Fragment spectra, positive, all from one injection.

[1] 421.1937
86.096: 82 (C5H12N+)
130.049: 19 (C5H8NO3+)
157.060: 48 (C6H9N2O3+)
164.107: 51 (C10H14NO+)
175.071: 44 (C6H11N2O4+)
194.119: 18 (C11H16NO2+)
196.134: 35 (C11H18NO2+)
201.087: 18 (C8H13N2O4+)
201.124: 33 (C9H17N2O3+)
203.067: 38 (C7H11N2O5+)
212.128: 29 (C11H18NO3+)
219.135: 18 (C9H19N2O4+)
225.088: 20 (C10H13N2O4+)
230.139: 100 (C11H20NO4+)
338.172: 56
339.156: 47
368.180: 21
387.180: 24
Interpretation: Ion C16H29N4O9+, likely [M+H]+ of C16H28N4O9; structure open. Likely class: Polypeptides. Estimated probability 0.77. RT = 0.4 min

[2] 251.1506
70.066: 4
98.059: 9 (C5H8NO+)
110.071: 33 (C5H8N3+)
125.071: 22 (C6H9N2O+)
166.062: 3
167.118: 23 (C9H15N2O+ (loss of C3H4N2O))
178.134: 10 (C10H16N3+ (loss of C2H3NO2))
194.128: 5 (C10H16N3O+ (loss of C2H3NO))
195.113: 100 (C10H15N2O2+ (loss of C2H4N2))
223.155: 3
251.151: 9 (C12H19N4O2+ precursor)
Interpretation: Ion C12H19N4O2+, likely [M+H]+ of C12H18N4O2; structure open. Likely class: Carboxylic acids and derivatives. Estimated probability 0.85. RT = 0.4 min.
Ranked candidates for C12H18N4O2 [M+H]+: Cyclo(histidyl-leucyl), CC(C)CC1NC(=O)C(Cc2cnc[nH]2)NC1=O 0.37; other 0.63

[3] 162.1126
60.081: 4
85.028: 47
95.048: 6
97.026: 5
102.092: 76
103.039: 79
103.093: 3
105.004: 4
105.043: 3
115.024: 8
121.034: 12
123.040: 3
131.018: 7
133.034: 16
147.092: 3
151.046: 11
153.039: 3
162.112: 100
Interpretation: Precursor loses C3H9N to 103.039, C2H4O2 to 102.092. Ranked ion formulas (unconfirmed): C7H16NO3+ (49% of fragment height). If C7H16NO3+: fragment formulas: 103.039 C4H7O3+, 102.092 C5H12NO+, 95.048 C6H7O+, 85.028 C4H5O2+, 60.081 C3H10N+. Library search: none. RT = 0.3 min

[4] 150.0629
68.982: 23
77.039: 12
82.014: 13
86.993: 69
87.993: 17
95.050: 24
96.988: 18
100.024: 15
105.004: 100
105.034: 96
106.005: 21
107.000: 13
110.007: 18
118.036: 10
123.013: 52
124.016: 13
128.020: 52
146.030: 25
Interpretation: Precursor loses C2H7N to 105.004. No formula scored well. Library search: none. RT = 0.2 min

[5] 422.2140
130.049: 26 (C5H8NO3+)
147.076: 29 (C5H11N2O3+)
164.107: 53 (C10H14NO+)
184.061: 11 (C8H10NO4+)
194.118: 31 (C11H16NO2+)
196.133: 45 (C11H18NO2+)
201.087: 30 (C8H13N2O4+)
208.060: 15 (C10H10NO4+)
212.128: 30 (C11H18NO3+)
225.087: 29 (C10H13N2O4+)
230.139: 100 (C11H20NO4+)
231.142: 13
321.144: 19 (C16H21N2O5+)
338.171: 96 (C16H24N3O5+ (loss of CH8O4))
339.174: 18
350.172: 11 (C17H24N3O5+ (loss of H8O4))
368.182: 39 (C17H26N3O6+ (loss of 3 H2O))
386.193: 21 (C17H28N3O7+ (loss of 2 H2O))
Interpretation: Ion C17H32N3O9+, likely [M+H]+ of C17H31N3O9; structure open. Estimated probability 0.84. RT = 0.4 min

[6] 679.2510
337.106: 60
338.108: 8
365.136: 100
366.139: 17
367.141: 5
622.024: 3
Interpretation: Ranked ion formulas (unconfirmed): C29H43O18+ (94% of fragment height). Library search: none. RT = 0.1 min

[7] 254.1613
98.059: 7 (C5H8NO+)
125.070: 17 (C6H9N2O+)
167.118: 24 (C9H15N2O+ (loss of C2H5N3O))
194.128: 5 (C10H16N3O+ (loss of CH4N2O))
195.113: 100 (C10H15N2O2+ (loss of CH5N3))
196.116: 10
254.161: 10 (C11H20N5O2+ precursor)
Interpretation: [M+H]+ of C11H19N5O2; a weak lead is Verpacamide A, NC(N)=NCCCC1NC(=O)C2CCCN2C1=O or something close to it. Likely class: Carboxylic acids and derivatives. Estimated probability 0.59. RT = 0.4 min.
Ranked candidates for C11H19N5O2 [M+H]+: Verpacamide A, NC(N)=NCCCC1NC(=O)C2CCCN2C1=O 0.59; other 0.41

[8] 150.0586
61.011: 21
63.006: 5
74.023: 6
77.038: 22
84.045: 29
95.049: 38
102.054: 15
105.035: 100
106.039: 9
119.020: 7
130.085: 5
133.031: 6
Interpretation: Composition C5H12NO2S+; not identified further. Some main peaks are unassigned, so the spectrum may be mixed. RT = 0.3 min

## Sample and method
Source: Homo sapiens
Acquired on: maXis
Preparation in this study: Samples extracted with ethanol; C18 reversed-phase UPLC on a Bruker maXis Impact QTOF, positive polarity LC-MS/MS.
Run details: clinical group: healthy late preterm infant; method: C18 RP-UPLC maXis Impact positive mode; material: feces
